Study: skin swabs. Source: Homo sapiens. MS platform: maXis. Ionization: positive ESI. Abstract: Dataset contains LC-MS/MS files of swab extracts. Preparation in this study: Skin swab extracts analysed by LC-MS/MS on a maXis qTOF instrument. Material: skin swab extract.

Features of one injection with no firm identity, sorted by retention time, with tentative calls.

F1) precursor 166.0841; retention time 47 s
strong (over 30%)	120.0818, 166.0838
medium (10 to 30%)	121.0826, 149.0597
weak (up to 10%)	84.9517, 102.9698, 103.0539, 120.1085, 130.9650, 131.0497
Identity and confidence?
Tentative formulas, best first: C9H12NO2+ (score 0.65, explains 57%). If right, neutral C9H11NO2, [M+H]+. If C9H12NO2+: fragments: 149.0597 C9H9O2+, 131.0497 C9H7O+, 120.0818 C8H10N+, 103.0539 C8H7+.

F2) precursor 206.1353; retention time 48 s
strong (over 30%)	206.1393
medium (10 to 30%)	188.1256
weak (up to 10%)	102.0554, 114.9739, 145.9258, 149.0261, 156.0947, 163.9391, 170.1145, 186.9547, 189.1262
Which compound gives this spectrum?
Losses from the precursor: H2O to 188.1256, 2 H2O to 170.1145.

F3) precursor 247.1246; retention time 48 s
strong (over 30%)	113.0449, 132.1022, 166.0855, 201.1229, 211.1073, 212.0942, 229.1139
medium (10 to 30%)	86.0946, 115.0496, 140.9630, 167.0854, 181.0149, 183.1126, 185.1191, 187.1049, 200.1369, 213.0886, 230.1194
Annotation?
Losses from the precursor: H2O to 229.1139, C2H4O2 to 187.1049. Low-mass fragments fit 86.0946 C5H12N+.

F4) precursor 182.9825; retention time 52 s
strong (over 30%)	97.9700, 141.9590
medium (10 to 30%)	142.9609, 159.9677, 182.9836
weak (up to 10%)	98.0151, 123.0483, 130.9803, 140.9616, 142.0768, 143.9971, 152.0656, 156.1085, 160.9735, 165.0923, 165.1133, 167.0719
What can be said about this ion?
Reads as inorganic or metal-containing ion.

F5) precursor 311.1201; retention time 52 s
strong (over 30%)	165.0548 [C9H9O3+], 182.0778, 311.1205 [C14H19N2O6+ precursor]
medium (10 to 30%)	119.0490 [C8H7O+], 131.0482 [C9H7O+], 134.0567, 136.0790, 137.0769, 143.0549, 157.0782, 183.2062, 207.1264, 269.8000, 294.1006
weak (up to 10%)	189.9983, 202.0809, 213.1215 [C10H17N2O3+], 294.1259
What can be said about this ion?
Likely Glutamyltyrosine, NC(CCC(=O)NC(Cc1ccc(O)cc1)C(=O)O)C(=O)O or a close isomer (C14H18N2O6, [M+H]+). A better scan would help confirm this.
Structure candidates for C14H18N2O6 [M+H]+, most likely first: Glutamyltyrosine, NC(CCC(=O)NC(Cc1ccc(O)cc1)C(=O)O)C(=O)O, p=40%; alpha-Glutamyl-Tyrosine, NC(CCC(=O)O)C(=O)NC(Cc1ccc(O)cc1)C(=O)O, p=9%; not listed, p=51%

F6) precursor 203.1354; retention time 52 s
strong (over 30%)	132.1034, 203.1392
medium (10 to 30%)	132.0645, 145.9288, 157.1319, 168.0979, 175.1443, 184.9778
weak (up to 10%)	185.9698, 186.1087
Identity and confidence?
Losses from the precursor: NH3 to 186.1087, H2O + NH3 to 168.0979.

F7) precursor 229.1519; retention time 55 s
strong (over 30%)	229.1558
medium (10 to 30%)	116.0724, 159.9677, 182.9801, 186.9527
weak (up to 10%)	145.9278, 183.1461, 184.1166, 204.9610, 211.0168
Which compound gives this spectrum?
Tentative composition C11H21N2O3+. A better scan would help confirm this.

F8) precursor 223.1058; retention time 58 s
strong (over 30%)	120.0793 [C8H10N+]
medium (10 to 30%)	176.0912, 182.9218, 197.0718, 207.0268, 223.1037
Annotation?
Likely Glycyl-phenylalanine, NCC(=O)NC(Cc1ccccc1)C(=O)O or a close isomer (C11H14N2O3, [M+H]+). Likely class: Carboxylic acids and derivatives. A better scan would help confirm this.
Structure candidates for C11H14N2O3 [M+H]+, most likely first: Glycyl-phenylalanine, NCC(=O)NC(Cc1ccccc1)C(=O)O, p=85%; not listed, p=15%

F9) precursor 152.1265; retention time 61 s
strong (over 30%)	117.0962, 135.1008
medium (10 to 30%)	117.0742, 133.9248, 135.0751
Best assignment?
Losses from the precursor: NH3 to 135.1008. Low-mass fragments fit 135.1008 C6H15O3+.

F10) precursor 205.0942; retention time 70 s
strong (over 30%)	188.0703 [C11H10NO2+]
medium (10 to 30%)	146.0604 [C9H8NO+], 189.0733, 205.0969 [C11H13N2O2+ precursor]
weak (up to 10%)	147.0624, 159.0916, 171.0660
What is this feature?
Ion C11H13N2O2+, likely [M+H]+ of C11H12N2O2; structure open.
Structure candidates for C11H12N2O2 [M+H]+, most likely first: 2-(1H-indol-3-ylmethylamino)acetic acid, O=C(O)CNCc1c[nH]c2ccccc12, p=13%; Tryptophan, NC(Cc1c[nH]c2ccccc12)C(=O)O, p=5%; not listed, p=82%

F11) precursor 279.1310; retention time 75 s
strong (over 30%)	116.0694 [C5H10NO2+], 136.0757 [C8H10NO+], 279.1325 [C14H19N2O4+ precursor]
medium (10 to 30%)	130.0833, 142.0492 [C6H8NO3+], 211.9427, 262.1057 [C14H16NO4+], 277.1208
weak (up to 10%)	87.0564 [C3H7N2O+], 91.0508 [C2H7N2O2+], 149.0269, 166.0862 [C9H12NO2+], 191.0174, 205.0786, 223.1345 [C13H19O3+], 237.9120, 246.0787, 263.1378
Identity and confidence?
Tentatively tyrosyl-proline, NC(Cc1ccc(O)cc1)C(=O)N1CCCC1C(=O)O or a related isomer (C14H18N2O4, [M+H]+). A better scan would help confirm this.
Structure candidates for C14H18N2O4 [M+H]+, most likely first: tyrosyl-proline, NC(Cc1ccc(O)cc1)C(=O)N1CCCC1C(=O)O, p=31%; not listed, p=69%

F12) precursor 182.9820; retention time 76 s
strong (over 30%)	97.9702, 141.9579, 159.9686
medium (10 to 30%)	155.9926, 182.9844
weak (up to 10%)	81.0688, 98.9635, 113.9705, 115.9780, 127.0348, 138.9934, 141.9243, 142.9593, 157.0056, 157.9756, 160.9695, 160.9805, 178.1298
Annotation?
Reads as inorganic or metal-containing ion.

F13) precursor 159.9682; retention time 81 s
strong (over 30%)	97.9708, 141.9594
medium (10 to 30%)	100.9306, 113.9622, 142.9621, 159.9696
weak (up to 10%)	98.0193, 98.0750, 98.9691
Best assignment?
Reads as inorganic or metal-containing ion.

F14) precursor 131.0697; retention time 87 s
strong (over 30%)	113.0613 [C6H9O2+], 131.0710 [C6H11O3+ precursor]
medium (10 to 30%)	85.0669, 111.0213
weak (up to 10%)	112.1282
Annotation?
Ion C6H11O3+, likely [M+H]+ of C6H10O3; structure open.
Structure candidates for C6H10O3 [M+H]+, most likely first: 4-[(1S)-1-hydroxyethyl]-3-methyloxetan-2-one, CC(O)C1OC(=O)C1C, p=33%; 3-Oxohexanoic acid, CCCC(=O)CC(=O)O, p=3%; 4-ethyl-5-methyldioxolan-3-one, CCC1C(=O)OOC1C, p=3%; not listed, p=61%

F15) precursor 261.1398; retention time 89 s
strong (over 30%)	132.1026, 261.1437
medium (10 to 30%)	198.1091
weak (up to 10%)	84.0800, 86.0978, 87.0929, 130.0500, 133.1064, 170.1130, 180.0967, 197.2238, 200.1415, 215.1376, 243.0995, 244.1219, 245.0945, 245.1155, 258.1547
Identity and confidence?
Low-mass fragments fit 87.0929 C4H11N2+, 86.0978 C5H12N+, 84.0800 C5H10N+.

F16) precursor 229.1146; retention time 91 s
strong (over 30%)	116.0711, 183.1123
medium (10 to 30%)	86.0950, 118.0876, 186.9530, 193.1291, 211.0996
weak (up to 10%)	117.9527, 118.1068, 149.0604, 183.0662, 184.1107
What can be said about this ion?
Low-mass fragments fit 118.0876 C5H12NO2+, 116.0711 C5H10NO2+, 86.0950 C5H12N+.

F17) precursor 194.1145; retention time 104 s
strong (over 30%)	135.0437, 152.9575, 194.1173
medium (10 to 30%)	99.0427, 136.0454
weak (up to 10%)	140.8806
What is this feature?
Tentative composition C9H17NNaO2+. Another ion of the same compound would help confirm this.

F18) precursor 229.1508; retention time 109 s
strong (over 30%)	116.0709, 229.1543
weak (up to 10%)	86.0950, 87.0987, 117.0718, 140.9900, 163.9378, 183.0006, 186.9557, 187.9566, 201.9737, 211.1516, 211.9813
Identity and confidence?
Low-mass fragments fit 86.0950 C5H12N+.

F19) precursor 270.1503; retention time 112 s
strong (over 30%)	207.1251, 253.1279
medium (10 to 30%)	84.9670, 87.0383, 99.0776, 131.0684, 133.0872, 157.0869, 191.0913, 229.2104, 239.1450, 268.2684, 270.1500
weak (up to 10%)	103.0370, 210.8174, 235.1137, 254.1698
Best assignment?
Tentative formulas, best first: C14H24NO2S+ (score 0.11, explains 46%).

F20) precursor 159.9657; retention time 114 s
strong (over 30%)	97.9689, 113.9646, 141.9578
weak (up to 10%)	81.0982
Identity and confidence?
Reads as inorganic or metal-containing ion. A better scan would help confirm this.

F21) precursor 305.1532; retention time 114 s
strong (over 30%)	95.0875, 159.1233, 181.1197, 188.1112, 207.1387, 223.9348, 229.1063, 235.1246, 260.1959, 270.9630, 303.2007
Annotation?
Tentative composition C12H26NaO7+. Another ion of the same compound would help confirm this. Much of the strong signal is not assigned to this ion.

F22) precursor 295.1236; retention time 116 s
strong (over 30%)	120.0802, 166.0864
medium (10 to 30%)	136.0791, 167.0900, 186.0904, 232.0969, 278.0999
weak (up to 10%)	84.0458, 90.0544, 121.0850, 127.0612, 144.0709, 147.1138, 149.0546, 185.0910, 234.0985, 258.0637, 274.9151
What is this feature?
Low-mass fragments fit 90.0544 C3H8NO2+, 84.0458 C4H6NO+. Tentative formulas, best first: C9H19N4O7+ (score 0.38, explains 68%).

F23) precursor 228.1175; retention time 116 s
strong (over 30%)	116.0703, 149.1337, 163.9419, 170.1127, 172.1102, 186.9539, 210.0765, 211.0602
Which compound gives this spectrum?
Ion formula C9H19NNaO4+; adduct and structure open. Another ion of the same compound would help confirm this.

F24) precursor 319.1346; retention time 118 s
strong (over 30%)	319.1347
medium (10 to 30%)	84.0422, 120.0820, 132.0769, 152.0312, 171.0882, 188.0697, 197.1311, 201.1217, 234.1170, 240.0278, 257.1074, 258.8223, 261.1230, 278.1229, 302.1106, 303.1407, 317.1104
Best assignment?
Losses from the precursor: NH3 to 302.1106.

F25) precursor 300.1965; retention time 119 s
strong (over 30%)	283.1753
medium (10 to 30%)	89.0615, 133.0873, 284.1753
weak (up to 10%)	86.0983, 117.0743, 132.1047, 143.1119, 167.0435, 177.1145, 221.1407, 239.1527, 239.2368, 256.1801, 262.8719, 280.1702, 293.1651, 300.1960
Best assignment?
Tentative composition C19H26NO2+. Much of the strong signal is not assigned to this ion.
